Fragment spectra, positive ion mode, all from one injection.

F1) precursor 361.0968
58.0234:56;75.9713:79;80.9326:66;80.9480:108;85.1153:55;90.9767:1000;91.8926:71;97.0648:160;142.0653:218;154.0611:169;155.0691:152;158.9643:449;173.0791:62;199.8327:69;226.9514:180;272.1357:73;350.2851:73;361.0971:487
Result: Small ions: 154.0611 C6H8N3O2+, 142.0653 C10H8N+, 97.0648 C6H9O+. tR 4.4 min.

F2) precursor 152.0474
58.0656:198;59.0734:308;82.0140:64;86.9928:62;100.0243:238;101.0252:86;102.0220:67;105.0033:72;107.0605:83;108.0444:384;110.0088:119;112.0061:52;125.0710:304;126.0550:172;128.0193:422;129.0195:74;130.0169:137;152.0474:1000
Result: Ion formula probably C6H11KNO+. Another ion of the same compound would help confirm this. Some main peaks are unassigned, so the spectrum may be mixed. tR 4.1 min.

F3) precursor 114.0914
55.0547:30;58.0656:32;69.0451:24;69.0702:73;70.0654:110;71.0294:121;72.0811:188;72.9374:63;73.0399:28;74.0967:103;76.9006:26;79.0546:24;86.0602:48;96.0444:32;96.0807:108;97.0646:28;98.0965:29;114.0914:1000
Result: Likely formula C6H11NO ([M+H]+, ion C6H12NO+). Confidence 0.86. tR 4.5 min.
Structure candidates for C6H11NO [M+H]+, most likely first: 3-iminohexan-2-one, CCCC(=N)C(C)=O 0.08; 2-Acetylpyrrolidine, CC(=O)C1CCCN1 0.05; 5-iminohexan-2-one, CC(=N)CCC(C)=O 0.03; none of these 0.84
Peaks: 114.0914 precursor; 97.0646 C6H9O+ loss of NH3; 96.0807 C6H10N+ loss of H2O; 86.0602 C4H8NO+ loss of C2H4; 79.0546 C6H7+ loss of H2O + NH3; 72.0811 C4H10N+ loss of C2H2O; 70.0654 C4H8N+ loss of C2H4O; 69.0702 C5H9+ loss of CH3NO; 58.0656 C3H8N+ loss of C3H4O; 55.0547 C4H7+ loss of C2H5NO

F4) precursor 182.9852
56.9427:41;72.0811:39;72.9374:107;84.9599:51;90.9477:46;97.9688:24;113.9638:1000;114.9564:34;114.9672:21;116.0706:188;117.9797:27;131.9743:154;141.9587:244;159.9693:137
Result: Likely inorganic or metal-containing ion. Confidence 0.80. tR 4.3 min.

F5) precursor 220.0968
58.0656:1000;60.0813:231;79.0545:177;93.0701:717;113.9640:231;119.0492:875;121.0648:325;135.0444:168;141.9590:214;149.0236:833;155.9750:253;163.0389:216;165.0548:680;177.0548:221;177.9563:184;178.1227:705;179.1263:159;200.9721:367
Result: Ion formula probably C12H14NO3+. The call may need more than this one scan. Confidence 0.82. tR 4.2 min.
Peaks: 177.0548 C10H9O3+ loss of C2H5N; 165.0548 C9H9O3+ loss of C3H5N; 163.0389 C9H7O3+ loss of C3H7N; 149.0236 C8H5O3+ loss of C4H9N; 135.0444 C8H7O2+ loss of C4H7NO; 121.0648 C8H9O+ loss of C4H5NO2; 119.0492 C8H7O+; 93.0701 C7H9+; 79.0545 C6H7+; 58.0656 C3H8N+

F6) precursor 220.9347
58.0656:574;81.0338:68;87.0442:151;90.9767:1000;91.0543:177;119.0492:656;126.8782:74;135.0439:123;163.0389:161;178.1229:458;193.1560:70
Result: Unassigned. tR 4.4 min.

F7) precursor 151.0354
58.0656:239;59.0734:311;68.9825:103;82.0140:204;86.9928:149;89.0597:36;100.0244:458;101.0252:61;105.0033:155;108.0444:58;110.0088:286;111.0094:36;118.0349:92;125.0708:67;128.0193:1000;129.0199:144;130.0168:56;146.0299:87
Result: Reads as magnesium adduct ion (MgC5H7N2O2+). This scan alone may not settle the call. Confidence 0.77. tR 4.5 min.

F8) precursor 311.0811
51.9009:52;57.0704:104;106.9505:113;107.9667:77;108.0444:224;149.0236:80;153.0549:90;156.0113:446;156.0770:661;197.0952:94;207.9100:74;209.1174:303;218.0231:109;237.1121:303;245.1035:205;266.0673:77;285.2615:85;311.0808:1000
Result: [M+H]+ of C12H14N4O4S; best candidate, uncertain: Sulfadimethoxine, COc1cc(NS(=O)(=O)c2ccc(N)cc2)nc(OC)n1. Class: Benzene and substituted derivatives. Confidence 0.67. tR 4.4 min.
Structure candidates for C12H14N4O4S [M+H]+, most likely first: Sulfadimethoxine, COc1cc(NS(=O)(=O)c2ccc(N)cc2)nc(OC)n1 0.67; sulphamoprine, COc1cc(OC)nc(NS(=O)(=O)c2ccc(N)cc2)n1 0.19; Sulfadoxine, COc1ncnc(NS(=O)(=O)c2ccc(N)cc2)c1OC 0.05; none of these 0.09
Peaks: 311.0808 precursor; 245.1035 C12H13N4O2+ loss of H2O2S; 218.0231 C6H8N3O4S+ loss of C6H7N; 156.0770 C6H10N3O2+; 156.0113 C6H6NO2S+; 153.0549 C8H9O3+; 149.0236 C8H5O3+; 108.0444 C6H6NO+; 57.0704 C4H9+

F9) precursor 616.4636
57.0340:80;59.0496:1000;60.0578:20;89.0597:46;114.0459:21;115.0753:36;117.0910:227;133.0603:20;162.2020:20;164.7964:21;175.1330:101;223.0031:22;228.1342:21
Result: [M+NH4]+ of C30H62O11, probably PPG (10), CC(O)COC(C)COC(C)COC(C)COC(C)COC(C)COC(C)COC(C)COC(C)COC(C)CO. Confidence 0.80. tR 4.3 min.
Structure candidates for C30H62O11 [M+NH4]+, most likely first: PPG (10), CC(O)COC(C)COC(C)COC(C)COC(C)COC(C)COC(C)COC(C)COC(C)COC(C)CO 0.80; CC(O)COC(C)COC(C)COC(C)COC(C)COCC(C)OCC(C)OCC(C)OCC(C)OCC(C)O 0.06; none of these 0.14
Peaks: 175.1330 C9H19O3+; 117.0910 C6H13O2+; 89.0597 C4H9O2+; 59.0496 C3H7O+; 57.0340 C3H5O+

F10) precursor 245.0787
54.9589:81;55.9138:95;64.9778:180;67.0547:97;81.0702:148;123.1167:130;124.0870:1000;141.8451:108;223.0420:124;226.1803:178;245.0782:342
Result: Composition C12H14NaO4+; not identified further. Another ion of the same compound would help confirm this. tR 4.3 min.

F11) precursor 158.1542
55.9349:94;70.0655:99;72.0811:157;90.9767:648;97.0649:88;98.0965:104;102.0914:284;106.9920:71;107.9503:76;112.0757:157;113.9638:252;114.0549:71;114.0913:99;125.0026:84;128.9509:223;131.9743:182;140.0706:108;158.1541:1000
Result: Likely formula C9H19NO ([M+H]+, ion C9H20NO+). tR 4.4 min.

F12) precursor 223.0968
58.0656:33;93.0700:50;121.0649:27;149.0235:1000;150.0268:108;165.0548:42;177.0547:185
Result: Likely Diethyl phthalate, CCOC(=O)c1ccccc1C(=O)OCC or a close isomer (C12H14O4, [M+H]+). Class: Benzene and substituted derivatives. Confidence 0.81. tR 4.2 min.
Structure candidates for C12H14O4 [M+H]+, most likely first: Diethyl phthalate, CCOC(=O)c1ccccc1C(=O)OCC 0.46; none of these 0.54
Peaks: 177.0547 C10H9O3+ loss of C2H6O; 165.0548 C9H9O3+ loss of C3H6O; 149.0235 C8H5O3+ loss of C4H10O; 93.0700 C7H9+

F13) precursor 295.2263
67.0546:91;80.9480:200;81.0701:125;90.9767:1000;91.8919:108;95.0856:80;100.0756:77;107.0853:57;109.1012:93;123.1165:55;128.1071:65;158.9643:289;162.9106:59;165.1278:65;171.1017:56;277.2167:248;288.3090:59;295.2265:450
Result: Likely formula C18H30O3 ([M+H]+, ion C18H31O3+). Some main peaks are unassigned, so the spectrum may be mixed. tR 4.3 min.

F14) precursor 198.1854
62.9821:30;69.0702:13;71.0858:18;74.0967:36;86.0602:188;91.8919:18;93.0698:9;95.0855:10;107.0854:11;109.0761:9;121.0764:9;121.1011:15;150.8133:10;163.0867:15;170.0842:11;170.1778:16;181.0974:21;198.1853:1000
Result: Likely formula C12H23NO ([M+H]+, ion C12H24NO+). Confidence 0.82. tR 4.6 min.
Peaks: 198.1853 precursor; 121.1011 C9H13+ loss of C3H11NO; 107.0854 C8H11+ loss of C4H13NO; 95.0855 C7H11+; 93.0698 C7H9+; 86.0602 C4H8NO+; 74.0967 C4H12N+; 71.0858 C5H11+; 69.0702 C5H9+

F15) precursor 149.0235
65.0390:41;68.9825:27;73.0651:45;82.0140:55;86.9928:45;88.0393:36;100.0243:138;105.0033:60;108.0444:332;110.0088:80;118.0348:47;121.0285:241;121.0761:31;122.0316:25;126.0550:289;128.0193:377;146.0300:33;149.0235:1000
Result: Ion formula probably C8H5O3+. The call may need more than this one scan. tR 4.2 min.

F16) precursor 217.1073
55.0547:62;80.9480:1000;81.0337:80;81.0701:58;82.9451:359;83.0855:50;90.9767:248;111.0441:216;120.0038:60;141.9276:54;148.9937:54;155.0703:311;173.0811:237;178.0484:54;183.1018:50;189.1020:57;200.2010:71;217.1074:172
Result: Ion formula probably C10H17O5+. The call may need more than this one scan. Some main peaks are unassigned, so the spectrum may be mixed. tR 4.2 min.

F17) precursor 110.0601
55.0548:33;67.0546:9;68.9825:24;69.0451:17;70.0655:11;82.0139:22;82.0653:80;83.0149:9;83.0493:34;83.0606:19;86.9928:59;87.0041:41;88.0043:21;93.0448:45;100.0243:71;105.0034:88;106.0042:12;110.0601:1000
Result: Ion formula probably C6H8NO+. This scan alone may not settle the call. tR 4.3 min.

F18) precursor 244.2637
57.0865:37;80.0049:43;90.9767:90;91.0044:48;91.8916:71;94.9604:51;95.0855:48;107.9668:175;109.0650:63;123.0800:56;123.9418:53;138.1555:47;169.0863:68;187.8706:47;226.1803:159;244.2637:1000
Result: Composition C15H34NO+; not identified further. This scan alone may not settle the call. tR 4.2 min.

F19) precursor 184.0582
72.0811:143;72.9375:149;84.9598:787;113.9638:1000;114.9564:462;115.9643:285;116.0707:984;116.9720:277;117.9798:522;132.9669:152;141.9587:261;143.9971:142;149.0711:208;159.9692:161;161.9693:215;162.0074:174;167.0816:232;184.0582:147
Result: Ion formula probably C6H11NNaO4+. This scan alone may not settle the call. Some main peaks are unassigned, so the spectrum may be mixed. tR 4.5 min.

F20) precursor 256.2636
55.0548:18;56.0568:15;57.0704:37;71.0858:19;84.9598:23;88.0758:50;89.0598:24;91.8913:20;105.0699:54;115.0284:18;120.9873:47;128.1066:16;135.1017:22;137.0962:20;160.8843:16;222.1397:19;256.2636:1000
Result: Likely formula C16H33NO ([M+H]+, ion C16H34NO+). tR 4.3 min.

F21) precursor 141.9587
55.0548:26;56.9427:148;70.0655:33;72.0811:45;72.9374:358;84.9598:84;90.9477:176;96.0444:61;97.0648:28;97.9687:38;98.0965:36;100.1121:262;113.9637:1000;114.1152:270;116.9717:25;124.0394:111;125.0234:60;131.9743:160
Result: Likely inorganic or metal-containing ion. Confidence 0.80. tR 4.3 min.

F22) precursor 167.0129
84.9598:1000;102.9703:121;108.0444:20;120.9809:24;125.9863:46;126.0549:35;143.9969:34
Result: Reads as calcium adduct ion (CaC5H7N2O2+). Confidence 0.65. tR 4.5 min.

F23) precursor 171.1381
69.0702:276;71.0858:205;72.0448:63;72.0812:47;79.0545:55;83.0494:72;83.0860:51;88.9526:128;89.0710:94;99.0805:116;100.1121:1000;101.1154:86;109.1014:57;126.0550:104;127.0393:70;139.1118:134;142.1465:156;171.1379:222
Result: Likely formula C10H18O2 ([M+H]+, ion C10H19O2+). Some main peaks are unassigned, so the spectrum may be mixed. tR 4.3 min.

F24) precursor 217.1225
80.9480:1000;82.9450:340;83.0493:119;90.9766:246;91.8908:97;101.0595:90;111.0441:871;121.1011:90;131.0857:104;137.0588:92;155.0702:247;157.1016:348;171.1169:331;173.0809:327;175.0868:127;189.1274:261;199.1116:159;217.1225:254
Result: Composition C14H17O2+; not identified further. This scan alone may not settle the call. tR 4.2 min.

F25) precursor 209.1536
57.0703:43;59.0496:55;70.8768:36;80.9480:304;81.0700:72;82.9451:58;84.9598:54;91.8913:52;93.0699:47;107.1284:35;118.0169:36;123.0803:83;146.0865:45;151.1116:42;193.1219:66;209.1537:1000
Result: Likely formula C13H20O2 ([M+H]+, ion C13H21O2+). tR 4.4 min.

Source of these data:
MS platform: Q Exactive
Study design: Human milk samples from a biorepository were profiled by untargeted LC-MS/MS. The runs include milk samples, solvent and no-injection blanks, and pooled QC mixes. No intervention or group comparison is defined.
Run details: method: solvent blank; run type: blank
